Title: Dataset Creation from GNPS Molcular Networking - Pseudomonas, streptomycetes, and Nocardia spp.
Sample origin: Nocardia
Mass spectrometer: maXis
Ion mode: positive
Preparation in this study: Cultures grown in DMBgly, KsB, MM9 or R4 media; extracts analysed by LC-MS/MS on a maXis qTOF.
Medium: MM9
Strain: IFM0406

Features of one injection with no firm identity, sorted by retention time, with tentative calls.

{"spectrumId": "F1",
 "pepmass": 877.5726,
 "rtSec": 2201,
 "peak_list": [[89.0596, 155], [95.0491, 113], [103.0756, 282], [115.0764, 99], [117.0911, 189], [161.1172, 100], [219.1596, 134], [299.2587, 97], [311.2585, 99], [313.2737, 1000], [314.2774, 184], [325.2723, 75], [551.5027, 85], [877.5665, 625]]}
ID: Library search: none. No formula scored well. Small ions: 115.0764 C6H11O2+, 89.0596 C4H9O2+. Often a marker: 89.0596 (polyethylene glycol unit); isomers are possible.

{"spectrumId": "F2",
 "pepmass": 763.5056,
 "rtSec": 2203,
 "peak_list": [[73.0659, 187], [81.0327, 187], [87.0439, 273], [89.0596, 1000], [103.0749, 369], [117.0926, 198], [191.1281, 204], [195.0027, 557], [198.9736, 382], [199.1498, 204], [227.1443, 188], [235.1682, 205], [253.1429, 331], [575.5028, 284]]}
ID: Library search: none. No formula scored well. Small ions: 89.0596 C4H9O2+, 87.0439 C4H7O2+, 73.0659 C4H9O+. Often a marker: 89.0596 (polyethylene glycol unit); isomers are possible.

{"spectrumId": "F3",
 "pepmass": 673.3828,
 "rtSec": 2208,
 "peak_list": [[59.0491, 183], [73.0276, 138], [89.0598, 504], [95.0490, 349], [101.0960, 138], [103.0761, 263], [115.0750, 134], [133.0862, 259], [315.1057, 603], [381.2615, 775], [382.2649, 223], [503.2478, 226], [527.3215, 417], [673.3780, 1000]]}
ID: Best ion formula, uncertain: C32H58NaO13+.
Fragment ions: 59.0491 = C3H7O+ | 73.0276 = C3H5O2+ | 89.0598 = C4H9O2+ | 95.0490 = C6H7O+ | 101.0960 = C6H13O+ | 103.0761 = C5H11O2+ | 115.0750 = C6H11O2+ | 133.0862 = C6H13O3+ | 673.3780 = precursor
Structure candidates for C32H58O13 [M+Na]+, most likely first: Rha-Rha-C10-C10, CCCCCCCC(CC(=O)O)OC(=O)CC(CCCCCCC)OC1OC(C)C(O)C(O)C1OC1OC(C)C(O)C(O)C1O, p=0.38 | CCCCCCCC(CC(=O)O)OC(=O)CC(CCCCCCC)OC1OC(C)C(O)C(OC2OC(C)C(O)C(O)C2O)C1O, p=0.06 | CCCCCC(C)C(CC(=O)O)OC(=O)CC(OC1OC(C)C(O)C(O)C1OC1OC(C)C(O)C(O)C1O)C(C)CCCCC, p=0.04 | other, p=0.52

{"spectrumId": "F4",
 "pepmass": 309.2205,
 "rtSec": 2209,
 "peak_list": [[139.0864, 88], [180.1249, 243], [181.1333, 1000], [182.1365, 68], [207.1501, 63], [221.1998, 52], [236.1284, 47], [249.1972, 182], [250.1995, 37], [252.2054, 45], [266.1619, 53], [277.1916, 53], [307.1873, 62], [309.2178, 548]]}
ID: Best ion formula, uncertain: C17H29N2O3+.
Fragment ions: 139.0864 = C7H11N2O+ | 180.1249 = C10H16N2O+• | 181.1333 = C10H17N2O+ | 207.1501 = C12H19N2O+ | 221.1998 = C14H25N2+ (C3H4O3 lost) | 236.1284 = C13H18NO3+ (C4H11N lost) | 249.1972 = C15H25N2O+ (C2H4O2 lost) | 277.1916 = C16H25N2O2+ (CH4O lost) | 309.2178 = precursor

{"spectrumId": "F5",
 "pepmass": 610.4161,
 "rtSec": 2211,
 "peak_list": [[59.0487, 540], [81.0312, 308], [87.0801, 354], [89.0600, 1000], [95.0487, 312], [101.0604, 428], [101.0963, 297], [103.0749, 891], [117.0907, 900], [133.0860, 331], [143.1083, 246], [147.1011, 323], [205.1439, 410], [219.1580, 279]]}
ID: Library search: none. Tentative formulas, best first: C30H61NO9P+ 0.18. Small ions: 101.0604 C5H9O2+, 89.0600 C4H9O2+, 59.0487 C3H7O+. Often a marker: 89.0600 (polyethylene glycol unit); isomers are possible.

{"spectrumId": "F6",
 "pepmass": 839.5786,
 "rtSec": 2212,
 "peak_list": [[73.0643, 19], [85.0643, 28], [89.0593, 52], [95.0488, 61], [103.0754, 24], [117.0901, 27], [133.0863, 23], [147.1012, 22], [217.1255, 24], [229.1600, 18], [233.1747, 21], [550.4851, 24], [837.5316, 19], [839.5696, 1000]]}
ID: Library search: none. No formula scored well. Small ions: 89.0593 C4H9O2+. Often a marker: 89.0593 (polyethylene glycol unit); isomers are possible.

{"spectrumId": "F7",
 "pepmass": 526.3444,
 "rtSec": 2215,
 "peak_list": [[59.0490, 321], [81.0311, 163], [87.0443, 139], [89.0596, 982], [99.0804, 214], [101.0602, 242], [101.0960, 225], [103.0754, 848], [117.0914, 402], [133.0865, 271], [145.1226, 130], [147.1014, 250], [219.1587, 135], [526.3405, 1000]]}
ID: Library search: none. Tentative formulas, best first: C28H48NO8+ 0.22. Small ions: 133.0865 C6H13O3+, 89.0596 C4H9O2+, 87.0443 C4H7O2+, 59.0490 C3H7O+. Often a marker: 133.0865 (polyethylene glycol unit), 89.0596 (polyethylene glycol unit); isomers are possible.

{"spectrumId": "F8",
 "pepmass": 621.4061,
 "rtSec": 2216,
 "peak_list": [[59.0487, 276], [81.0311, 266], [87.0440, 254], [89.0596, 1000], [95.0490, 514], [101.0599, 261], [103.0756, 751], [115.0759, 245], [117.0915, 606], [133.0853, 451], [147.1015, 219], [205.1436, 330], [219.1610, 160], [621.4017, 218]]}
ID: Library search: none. No formula scored well. Small ions: 115.0759 C6H11O2+, 89.0596 C4H9O2+, 87.0440 C4H7O2+, 59.0487 C3H7O+. Often a marker: 89.0596 (polyethylene glycol unit); isomers are possible.

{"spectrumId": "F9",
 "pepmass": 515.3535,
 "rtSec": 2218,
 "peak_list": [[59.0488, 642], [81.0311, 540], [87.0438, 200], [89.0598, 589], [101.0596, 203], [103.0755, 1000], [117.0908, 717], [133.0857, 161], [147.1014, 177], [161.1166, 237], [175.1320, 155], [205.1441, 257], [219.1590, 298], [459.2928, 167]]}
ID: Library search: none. No formula scored well. Small ions: 89.0598 C4H9O2+, 87.0438 C4H7O2+, 59.0488 C3H7O+. Often a marker: 89.0598 (polyethylene glycol unit); isomers are possible.

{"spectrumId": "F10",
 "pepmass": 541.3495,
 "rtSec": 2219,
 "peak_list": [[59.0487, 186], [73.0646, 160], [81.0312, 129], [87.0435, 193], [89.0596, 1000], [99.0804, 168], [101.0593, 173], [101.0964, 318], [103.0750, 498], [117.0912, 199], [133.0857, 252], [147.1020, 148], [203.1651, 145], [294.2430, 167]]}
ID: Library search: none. No formula scored well. Small ions: 89.0596 C4H9O2+, 87.0435 C4H7O2+, 59.0487 C3H7O+. Often a marker: 89.0596 (polyethylene glycol unit); isomers are possible.

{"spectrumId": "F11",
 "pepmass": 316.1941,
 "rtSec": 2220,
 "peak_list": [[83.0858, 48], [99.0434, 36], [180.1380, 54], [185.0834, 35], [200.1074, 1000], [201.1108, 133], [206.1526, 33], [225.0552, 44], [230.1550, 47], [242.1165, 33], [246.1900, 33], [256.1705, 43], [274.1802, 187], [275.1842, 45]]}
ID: Ion C19H26NO3+, likely [M+H]+ of C19H25NO3; structure open.
Fragment ions: 83.0858 = C6H11+ | 180.1380 = C11H18NO+ | 200.1074 = C13H14NO+ | 230.1550 = C15H20NO+ (C4H6O2 lost) | 256.1705 = C17H22NO+ (C2H4O2 lost) | 274.1802 = C17H24NO2+ (C2H2O lost)

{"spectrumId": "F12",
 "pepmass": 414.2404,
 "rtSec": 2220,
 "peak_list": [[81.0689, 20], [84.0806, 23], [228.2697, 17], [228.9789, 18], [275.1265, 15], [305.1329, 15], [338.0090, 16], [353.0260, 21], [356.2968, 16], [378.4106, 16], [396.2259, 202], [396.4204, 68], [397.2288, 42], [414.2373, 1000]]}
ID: Ion C21H33N3NaO4+, likely [M+Na]+ of C21H33N3O4; structure open. This ion alone may not settle the call.
Fragment ions: 81.0689 = C6H9+ | 84.0806 = C5H10N+ | 396.2259 = C21H31N3NaO3+ (H2O lost) | 414.2373 = precursor

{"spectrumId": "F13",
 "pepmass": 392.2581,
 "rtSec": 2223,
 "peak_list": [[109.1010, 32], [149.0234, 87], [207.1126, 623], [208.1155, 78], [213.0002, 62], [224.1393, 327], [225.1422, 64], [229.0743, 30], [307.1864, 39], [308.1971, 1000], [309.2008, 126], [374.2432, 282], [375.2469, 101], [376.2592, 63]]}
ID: Ion C21H34N3O4+, likely [M+H]+ of C21H33N3O4; structure open. A better scan would help confirm this.
Fragment ions: 149.0234 = C8H5O3+ | 207.1126 = C11H15N2O2+ | 224.1393 = C11H18N3O2+ | 308.1971 = C16H26N3O3+ (C5H8O lost) | 374.2432 = C21H32N3O3+ (H2O lost)

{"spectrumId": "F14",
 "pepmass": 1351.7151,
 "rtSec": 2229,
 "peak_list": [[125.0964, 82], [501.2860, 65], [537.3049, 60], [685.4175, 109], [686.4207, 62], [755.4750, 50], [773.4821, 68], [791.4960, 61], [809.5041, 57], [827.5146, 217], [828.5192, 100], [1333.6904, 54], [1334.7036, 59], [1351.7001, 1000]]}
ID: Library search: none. No formula scored well. Neutral losses: H2O to 1333.6904.

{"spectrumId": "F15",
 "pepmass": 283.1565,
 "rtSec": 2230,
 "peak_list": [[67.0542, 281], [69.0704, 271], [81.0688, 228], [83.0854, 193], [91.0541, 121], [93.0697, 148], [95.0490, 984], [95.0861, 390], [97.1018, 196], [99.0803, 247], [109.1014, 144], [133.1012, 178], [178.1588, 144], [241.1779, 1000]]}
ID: The ion is C15H23O5+.
Fragment ions: 67.0542 = C5H7+ | 69.0704 = C5H9+ | 81.0688 = C6H9+ | 83.0854 = C6H11+ | 91.0541 = C7H7+ | 93.0697 = C7H9+ | 95.0490 = C6H7O+ | 95.0861 = C7H11+ | 97.1018 = C7H13+ | 99.0803 = C6H11O+ | 109.1014 = C8H13+ | 133.1012 = C10H13+

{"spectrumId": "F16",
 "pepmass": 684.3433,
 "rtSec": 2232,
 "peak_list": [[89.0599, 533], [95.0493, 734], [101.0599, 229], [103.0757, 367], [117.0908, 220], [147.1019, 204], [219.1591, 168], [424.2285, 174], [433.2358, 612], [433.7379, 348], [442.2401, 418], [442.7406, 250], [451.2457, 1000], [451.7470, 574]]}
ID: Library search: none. Tentative formulas, best first: C37H50NO11+ 0.09. Small ions: 89.0599 C4H9O2+. Often a marker: 89.0599 (polyethylene glycol unit); isomers are possible.

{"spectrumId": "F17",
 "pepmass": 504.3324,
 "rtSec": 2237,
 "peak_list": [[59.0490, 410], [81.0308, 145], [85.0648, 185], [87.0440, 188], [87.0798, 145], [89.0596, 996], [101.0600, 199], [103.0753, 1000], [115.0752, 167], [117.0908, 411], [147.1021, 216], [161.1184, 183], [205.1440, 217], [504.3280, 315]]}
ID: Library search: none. No formula scored well. Small ions: 147.1021 C7H15O3+, 89.0596 C4H9O2+, 87.0440 C4H7O2+, 59.0490 C3H7O+. Often a marker: 89.0596 (polyethylene glycol unit); isomers are possible.

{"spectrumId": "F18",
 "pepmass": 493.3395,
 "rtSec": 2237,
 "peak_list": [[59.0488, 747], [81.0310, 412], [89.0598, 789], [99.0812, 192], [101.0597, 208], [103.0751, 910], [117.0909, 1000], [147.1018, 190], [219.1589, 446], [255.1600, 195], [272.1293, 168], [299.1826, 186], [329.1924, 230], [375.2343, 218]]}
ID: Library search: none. No formula scored well. Small ions: 99.0812 C6H11O+, 89.0598 C4H9O2+, 59.0488 C3H7O+. Often a marker: 89.0598 (polyethylene glycol unit); isomers are possible.

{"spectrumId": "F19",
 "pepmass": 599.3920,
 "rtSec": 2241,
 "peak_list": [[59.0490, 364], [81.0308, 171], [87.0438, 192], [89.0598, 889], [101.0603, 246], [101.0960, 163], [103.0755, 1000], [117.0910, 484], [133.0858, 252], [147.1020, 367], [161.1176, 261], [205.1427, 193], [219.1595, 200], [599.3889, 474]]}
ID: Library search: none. No formula scored well. Small ions: 101.0603 C5H9O2+, 89.0598 C4H9O2+, 87.0438 C4H7O2+, 59.0490 C3H7O+. Often a marker: 89.0598 (polyethylene glycol unit); isomers are possible.

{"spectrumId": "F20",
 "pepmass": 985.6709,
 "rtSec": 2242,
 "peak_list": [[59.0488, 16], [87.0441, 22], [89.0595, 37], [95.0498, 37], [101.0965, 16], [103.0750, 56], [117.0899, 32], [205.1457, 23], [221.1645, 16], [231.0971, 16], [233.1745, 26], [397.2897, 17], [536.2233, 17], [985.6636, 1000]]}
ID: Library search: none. No formula scored well. Small ions: 95.0498 C6H7O+, 89.0595 C4H9O2+, 87.0441 C4H7O2+, 59.0488 C3H7O+. Often a marker: 89.0595 (polyethylene glycol unit); isomers are possible.

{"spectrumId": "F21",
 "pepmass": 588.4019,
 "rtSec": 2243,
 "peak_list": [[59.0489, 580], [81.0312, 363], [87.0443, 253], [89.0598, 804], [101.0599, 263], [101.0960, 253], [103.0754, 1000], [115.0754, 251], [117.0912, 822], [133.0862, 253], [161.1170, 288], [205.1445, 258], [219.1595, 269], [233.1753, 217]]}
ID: Ion C27H58NO12+, likely [M+NH4]+ of C27H54O12; structure open.
Fragment ions: 59.0489 = C3H7O+ | 87.0443 = C4H7O2+ | 89.0598 = C4H9O2+ | 101.0599 = C5H9O2+ | 101.0960 = C6H13O+ | 103.0754 = C5H11O2+ | 115.0754 = C6H11O2+ | 117.0912 = C6H13O2+ | 133.0862 = C6H13O3+ | 161.1170 = C8H17O3+ | 205.1445 = C10H21O4+ | 219.1595 = C11H23O4+ | 233.1753 = C12H25O4+

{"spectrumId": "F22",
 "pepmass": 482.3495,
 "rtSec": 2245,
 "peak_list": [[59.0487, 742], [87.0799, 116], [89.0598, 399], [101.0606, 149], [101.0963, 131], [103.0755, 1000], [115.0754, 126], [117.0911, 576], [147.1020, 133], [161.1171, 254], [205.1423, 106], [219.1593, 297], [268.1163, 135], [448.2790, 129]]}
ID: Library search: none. Tentative formulas, best first: C27H48NO6+ 0.28. Small ions: 101.0606 C5H9O2+, 89.0598 C4H9O2+, 59.0487 C3H7O+. Often a marker: 89.0598 (polyethylene glycol unit); isomers are possible.

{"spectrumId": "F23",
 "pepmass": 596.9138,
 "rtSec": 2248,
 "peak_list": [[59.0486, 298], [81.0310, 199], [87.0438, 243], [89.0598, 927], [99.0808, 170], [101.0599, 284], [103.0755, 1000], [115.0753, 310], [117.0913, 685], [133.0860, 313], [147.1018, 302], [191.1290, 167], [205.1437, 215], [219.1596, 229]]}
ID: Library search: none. No formula scored well. Small ions: 89.0598 C4H9O2+, 87.0438 C4H7O2+, 59.0486 C3H7O+. Often a marker: 89.0598 (polyethylene glycol unit); isomers are possible.

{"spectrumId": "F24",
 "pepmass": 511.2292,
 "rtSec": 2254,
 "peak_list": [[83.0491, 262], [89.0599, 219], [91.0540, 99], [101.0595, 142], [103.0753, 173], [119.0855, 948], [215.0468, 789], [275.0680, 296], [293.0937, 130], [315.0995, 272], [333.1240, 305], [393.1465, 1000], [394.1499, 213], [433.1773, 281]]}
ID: Best ion formula, uncertain: C29H36O6P+.
Fragment ions: 83.0491 = C5H7O+ | 91.0540 = C7H7+ | 101.0595 = C5H9O2+ | 103.0753 = C5H11O2+ | 119.0855 = C9H11+ | 215.0468 = C9H12O4P+ | 275.0680 = C11H16O6P+ | 293.0937 = C15H18O4P+ | 333.1240 = C18H22O4P+ | 433.1773 = C23H30O6P+ (C6H6 lost)
Structure candidates for C29H35O6P [M+H]+, most likely first: CC(C)(c1ccccc1)c1ccc(OP2(=O)OCC(CO)(CO)CO2)c(C(C)(C)c2ccccc2)c1 (in silico), p=0.10 | other, p=0.90

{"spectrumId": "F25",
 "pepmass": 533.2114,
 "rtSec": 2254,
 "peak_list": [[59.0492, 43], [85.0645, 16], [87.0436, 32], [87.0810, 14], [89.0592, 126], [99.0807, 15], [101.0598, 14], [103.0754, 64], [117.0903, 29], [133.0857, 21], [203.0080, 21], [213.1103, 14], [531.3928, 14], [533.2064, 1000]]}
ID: Best ion formula, uncertain: C29H35NaO6P+. This ion alone may not settle the call.
Fragment ions: 59.0492 = C3H7O+ | 85.0645 = C5H9O+ | 87.0436 = C4H7O2+ | 87.0810 = C5H11O+ | 99.0807 = C6H11O+ | 101.0598 = C5H9O2+ | 103.0754 = C5H11O2+ | 117.0903 = C6H13O2+ | 203.0080 = C5H9NaO5P+ | 533.2064 = precursor

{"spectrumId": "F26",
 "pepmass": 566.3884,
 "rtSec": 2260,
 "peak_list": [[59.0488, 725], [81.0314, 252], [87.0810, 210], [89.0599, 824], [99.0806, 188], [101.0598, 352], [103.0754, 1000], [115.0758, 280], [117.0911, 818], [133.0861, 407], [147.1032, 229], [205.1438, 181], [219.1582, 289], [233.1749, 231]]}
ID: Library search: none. Tentative formulas, best first: C28H57NO8P+ 0.35. Small ions: 89.0599 C4H9O2+, 87.0810 C5H11O+, 59.0488 C3H7O+. Often a marker: 89.0599 (polyethylene glycol unit); isomers are possible.

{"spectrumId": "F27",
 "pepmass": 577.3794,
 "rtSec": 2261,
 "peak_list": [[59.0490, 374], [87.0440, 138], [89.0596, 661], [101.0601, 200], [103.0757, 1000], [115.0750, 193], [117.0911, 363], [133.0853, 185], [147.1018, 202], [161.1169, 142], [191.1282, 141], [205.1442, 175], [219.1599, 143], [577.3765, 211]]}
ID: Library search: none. Tentative formulas, best first: C33H53O8+ 0.30. Small ions: 89.0596 C4H9O2+, 87.0440 C4H7O2+, 59.0490 C3H7O+. Often a marker: 89.0596 (polyethylene glycol unit); isomers are possible.

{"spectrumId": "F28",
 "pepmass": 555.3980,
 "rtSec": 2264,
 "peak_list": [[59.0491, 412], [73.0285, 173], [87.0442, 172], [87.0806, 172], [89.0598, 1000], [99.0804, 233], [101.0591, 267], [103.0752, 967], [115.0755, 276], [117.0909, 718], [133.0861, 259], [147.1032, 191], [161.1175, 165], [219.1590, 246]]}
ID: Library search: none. Tentative formulas, best first: C31H55O8+ 0.09. Small ions: 89.0598 C4H9O2+, 87.0442 C4H7O2+, 73.0285 C3H5O2+, 59.0491 C3H7O+. Often a marker: 89.0598 (polyethylene glycol unit); isomers are possible.

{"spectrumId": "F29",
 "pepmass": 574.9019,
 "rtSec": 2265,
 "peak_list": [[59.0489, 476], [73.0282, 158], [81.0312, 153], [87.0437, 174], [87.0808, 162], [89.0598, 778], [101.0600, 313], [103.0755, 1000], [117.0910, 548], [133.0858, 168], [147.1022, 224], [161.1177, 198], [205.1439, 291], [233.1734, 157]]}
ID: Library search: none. No formula scored well. Small ions: 147.1022 C7H15O3+, 89.0598 C4H9O2+, 87.0437 C4H7O2+, 73.0282 C3H5O2+, 59.0489 C3H7O+. Often a marker: 89.0598 (polyethylene glycol unit); isomers are possible.
